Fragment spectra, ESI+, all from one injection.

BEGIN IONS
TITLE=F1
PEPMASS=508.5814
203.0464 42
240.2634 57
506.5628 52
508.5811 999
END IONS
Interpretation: Best ion formula, uncertain: C35H74N+. Eluted at 9.6 min.

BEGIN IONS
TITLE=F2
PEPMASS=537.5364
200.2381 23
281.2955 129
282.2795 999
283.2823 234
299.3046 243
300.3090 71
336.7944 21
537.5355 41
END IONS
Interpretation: [M+H]+ of C34H68N2O2; a weak lead is N-[2-(hexadecanoylamino)ethyl]hexadecanamide, CCCCCCCCCCCCCCCC(=O)NCCNC(=O)CCCCCCCCCCCCCCC or something close to it. Eluted at 12.0 min.
Structure candidates for C34H68N2O2 [M+H]+, most likely first: 68% N-[2-(hexadecanoylamino)ethyl]hexadecanamide, CCCCCCCCCCCCCCCC(=O)NCCNC(=O)CCCCCCCCCCCCCCC | 32% other
Peaks: 281.2955 = C18H37N2+ | 282.2795 = C18H36NO+ | 299.3046 = C18H39N2O+ | 537.5355 = C34H69N2O2+ precursor

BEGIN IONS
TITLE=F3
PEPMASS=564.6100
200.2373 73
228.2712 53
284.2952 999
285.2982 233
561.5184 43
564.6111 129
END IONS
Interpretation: Tentative formulas, best first: C38H78NO+ 0.12. Eluted at 12.0 min.

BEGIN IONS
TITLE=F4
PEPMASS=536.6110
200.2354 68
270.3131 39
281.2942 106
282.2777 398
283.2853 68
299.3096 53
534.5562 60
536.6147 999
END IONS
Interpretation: Best ion formula, uncertain: C37H78N+. Eluted at 12.1 min.

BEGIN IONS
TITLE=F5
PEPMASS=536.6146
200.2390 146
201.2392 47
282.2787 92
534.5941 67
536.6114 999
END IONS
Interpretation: Best ion formula, uncertain: C37H78N+. This scan alone may not settle the call. Eluted at 12.8 min.

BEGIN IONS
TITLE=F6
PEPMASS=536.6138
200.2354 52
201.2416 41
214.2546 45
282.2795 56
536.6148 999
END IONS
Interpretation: Best ion formula, uncertain: C37H78N+. Eluted at 12.8 min.

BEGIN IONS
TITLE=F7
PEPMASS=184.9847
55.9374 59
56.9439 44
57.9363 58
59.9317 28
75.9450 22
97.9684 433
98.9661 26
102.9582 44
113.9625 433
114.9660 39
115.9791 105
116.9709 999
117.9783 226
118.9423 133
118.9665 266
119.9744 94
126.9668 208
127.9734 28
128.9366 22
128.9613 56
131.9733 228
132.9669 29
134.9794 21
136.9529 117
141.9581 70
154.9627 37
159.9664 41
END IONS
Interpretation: Reads as inorganic or metal-containing ion. Eluted at 13.3 min.

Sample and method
Mass spectrometer: maXis
Method: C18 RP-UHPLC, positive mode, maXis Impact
Run type: blank
Title: GFOP - Food - Plate8 normalLQ
